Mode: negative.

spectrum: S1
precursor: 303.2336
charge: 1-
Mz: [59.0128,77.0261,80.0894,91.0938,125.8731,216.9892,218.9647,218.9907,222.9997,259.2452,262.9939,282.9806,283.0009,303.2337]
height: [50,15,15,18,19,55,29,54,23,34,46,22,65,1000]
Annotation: Mass differences fit CO2 to 259.2452. Best ion formula, uncertain: C20H31O2-. A better scan would help confirm this. tR 4.4 min.

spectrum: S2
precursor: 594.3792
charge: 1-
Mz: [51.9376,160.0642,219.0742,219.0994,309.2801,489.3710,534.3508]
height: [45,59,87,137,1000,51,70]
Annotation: Likely the lipid LPC 20:1 (C28H56NO7P, [M+HCOO]-). Confidence 0.75. tR 4.5 min.

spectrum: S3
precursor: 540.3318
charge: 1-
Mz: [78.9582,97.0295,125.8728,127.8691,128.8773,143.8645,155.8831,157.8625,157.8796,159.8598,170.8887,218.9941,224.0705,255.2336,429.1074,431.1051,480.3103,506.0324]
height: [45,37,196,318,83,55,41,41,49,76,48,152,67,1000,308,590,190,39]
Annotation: Composition C25H51NO9P-; not identified further. The spectrum may be mixed. tR 3.6 min.

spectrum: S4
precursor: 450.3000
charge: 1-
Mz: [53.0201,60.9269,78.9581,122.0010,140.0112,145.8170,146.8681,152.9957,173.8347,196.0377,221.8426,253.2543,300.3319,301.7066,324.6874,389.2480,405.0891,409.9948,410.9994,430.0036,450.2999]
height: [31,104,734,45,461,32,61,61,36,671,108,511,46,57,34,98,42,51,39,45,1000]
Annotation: Best ion formula, uncertain: C22H45NO6P-. The call may need more than this one scan. tR 4.4 min.

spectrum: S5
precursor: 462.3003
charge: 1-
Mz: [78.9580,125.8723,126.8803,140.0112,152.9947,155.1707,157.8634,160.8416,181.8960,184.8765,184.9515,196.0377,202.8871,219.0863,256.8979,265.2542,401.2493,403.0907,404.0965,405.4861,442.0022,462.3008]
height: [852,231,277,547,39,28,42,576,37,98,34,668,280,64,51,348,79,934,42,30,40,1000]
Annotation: Composition C23H45NO6P-; not identified further. A better scan would help confirm this. tR 4.0 min.

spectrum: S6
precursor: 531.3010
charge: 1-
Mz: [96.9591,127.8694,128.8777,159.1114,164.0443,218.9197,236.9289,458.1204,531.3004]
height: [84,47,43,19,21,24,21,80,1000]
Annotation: Best ion formula, uncertain: C27H47O8S-. tR 3.9 min.

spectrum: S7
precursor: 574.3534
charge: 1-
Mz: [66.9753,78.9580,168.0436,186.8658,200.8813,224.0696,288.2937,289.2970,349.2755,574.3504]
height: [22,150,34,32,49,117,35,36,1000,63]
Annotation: Ranked ion formulas (unconfirmed): C29H53NO8P- 0.47; C36H48NO5- 0.40. tR 3.7 min.

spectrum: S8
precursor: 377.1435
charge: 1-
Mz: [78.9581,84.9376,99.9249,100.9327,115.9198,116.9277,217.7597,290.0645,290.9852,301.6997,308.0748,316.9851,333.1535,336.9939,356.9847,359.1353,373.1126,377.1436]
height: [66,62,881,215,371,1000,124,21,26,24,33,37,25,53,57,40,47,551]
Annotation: Likely iron adduct ion: FeC16H32NO3Cl-. Confidence 0.59. tR 4.1 min.

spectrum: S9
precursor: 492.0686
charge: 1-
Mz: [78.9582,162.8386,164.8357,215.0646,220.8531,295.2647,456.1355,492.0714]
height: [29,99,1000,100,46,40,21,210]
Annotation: Reads as inorganic or metal-containing ion. Confidence 0.80. tR 4.2 min.

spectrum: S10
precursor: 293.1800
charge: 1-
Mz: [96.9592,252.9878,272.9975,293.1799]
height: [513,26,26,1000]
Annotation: C14H29O4S-; most likely C14H30O4S as [M-H]-. No structure assigned. tR 3.7 min.

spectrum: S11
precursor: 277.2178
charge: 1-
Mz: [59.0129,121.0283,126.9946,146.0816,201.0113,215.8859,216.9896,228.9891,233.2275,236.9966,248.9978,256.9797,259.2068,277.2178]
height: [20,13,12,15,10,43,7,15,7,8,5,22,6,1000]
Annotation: Best ion formula, uncertain: C18H29O2-. tR 3.9 min.

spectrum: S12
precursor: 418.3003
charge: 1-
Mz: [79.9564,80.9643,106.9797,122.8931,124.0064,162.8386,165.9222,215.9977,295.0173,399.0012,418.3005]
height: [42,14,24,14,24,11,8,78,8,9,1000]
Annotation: Best ion formula, uncertain: C22H44NO4S-. tR 4.3 min.

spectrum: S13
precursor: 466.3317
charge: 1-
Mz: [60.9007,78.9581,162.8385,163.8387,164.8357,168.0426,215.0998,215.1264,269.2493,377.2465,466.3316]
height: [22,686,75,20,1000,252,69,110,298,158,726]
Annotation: Composition C23H49NO6P-; not identified further. A better scan would help confirm this. tR 3.8 min.

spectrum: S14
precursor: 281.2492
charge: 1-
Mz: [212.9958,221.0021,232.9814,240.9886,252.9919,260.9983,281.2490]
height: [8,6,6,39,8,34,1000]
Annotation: Best ion formula, uncertain: C18H33O2-. May be an in-source fragment. tR 3.6 min.

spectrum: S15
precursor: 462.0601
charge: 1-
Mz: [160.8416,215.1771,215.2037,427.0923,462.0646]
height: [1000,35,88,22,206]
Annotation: Reads as inorganic or metal-containing ion. Confidence 0.80. tR 3.7 min.

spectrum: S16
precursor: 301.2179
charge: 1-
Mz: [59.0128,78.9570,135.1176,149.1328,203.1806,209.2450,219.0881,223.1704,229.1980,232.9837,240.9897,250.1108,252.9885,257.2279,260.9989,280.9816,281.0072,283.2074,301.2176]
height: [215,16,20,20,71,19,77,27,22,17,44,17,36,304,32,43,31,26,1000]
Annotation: Mass differences fit CO2 to 257.2279. Composition C20H29O2-; not identified further. A better scan would help confirm this. tR 3.6 min.

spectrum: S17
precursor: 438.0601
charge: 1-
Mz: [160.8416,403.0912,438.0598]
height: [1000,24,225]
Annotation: Reads as inorganic or metal-containing ion. A better scan would help confirm this. Confidence 0.78. tR 3.9 min.

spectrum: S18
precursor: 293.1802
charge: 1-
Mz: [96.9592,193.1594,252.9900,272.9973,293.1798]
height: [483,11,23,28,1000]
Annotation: C14H29O4S-; most likely C14H30O4S as [M-H]-. No structure assigned. tR 4.1 min.

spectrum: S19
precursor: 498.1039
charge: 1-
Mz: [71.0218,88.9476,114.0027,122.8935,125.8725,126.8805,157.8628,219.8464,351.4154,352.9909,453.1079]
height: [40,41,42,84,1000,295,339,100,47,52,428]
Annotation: Reads as inorganic or metal-containing ion. Confidence 0.80. tR 4.4 min.

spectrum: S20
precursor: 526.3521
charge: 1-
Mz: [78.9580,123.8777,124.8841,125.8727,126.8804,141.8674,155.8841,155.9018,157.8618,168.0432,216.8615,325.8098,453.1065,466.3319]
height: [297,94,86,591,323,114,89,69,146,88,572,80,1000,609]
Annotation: Mass differences fit C2H4O2 to 466.3319. Best ion formula, uncertain: C25H53NO8P-. This ion alone may not settle the call. Much of the strong signal is not assigned to this ion. tR 4.0 min.

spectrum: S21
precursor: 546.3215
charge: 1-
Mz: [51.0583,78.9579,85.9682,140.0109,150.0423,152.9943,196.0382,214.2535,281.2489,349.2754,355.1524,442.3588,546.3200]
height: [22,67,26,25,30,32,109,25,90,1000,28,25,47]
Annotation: C27H49NO8P-; most likely C27H50NO8P as [M-H]-. No structure assigned. Confidence 0.96. tR 3.8 min.
Ranked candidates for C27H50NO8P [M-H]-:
  CCCCCc1oc(CCCCCCCCCCC(=O)OCC(O)COP(=O)(O)OCCN)c(C)c1C (in silico): 9%
  CCCCCc1oc(CCCCCCCCCCC(=O)OC(CO)COP(=O)(O)OCCN)c(C)c1C (in silico): 4%
  other: 87%

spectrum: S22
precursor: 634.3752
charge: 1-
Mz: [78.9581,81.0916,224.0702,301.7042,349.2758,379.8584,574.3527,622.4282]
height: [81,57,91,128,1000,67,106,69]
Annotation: Ranked ion formulas (unconfirmed): C31H57NO10P- 0.23. tR 3.5 min.

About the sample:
Sample origin: Danio rerio
Mass spectrometer: Thermo Q Exactive HF-X Orbitrap
Study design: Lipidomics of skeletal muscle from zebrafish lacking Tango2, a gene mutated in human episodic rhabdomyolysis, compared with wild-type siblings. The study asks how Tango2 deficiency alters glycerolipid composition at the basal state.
Time: 4 weeks
Material: muscle
Method: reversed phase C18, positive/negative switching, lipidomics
Genotype: wild type
Sample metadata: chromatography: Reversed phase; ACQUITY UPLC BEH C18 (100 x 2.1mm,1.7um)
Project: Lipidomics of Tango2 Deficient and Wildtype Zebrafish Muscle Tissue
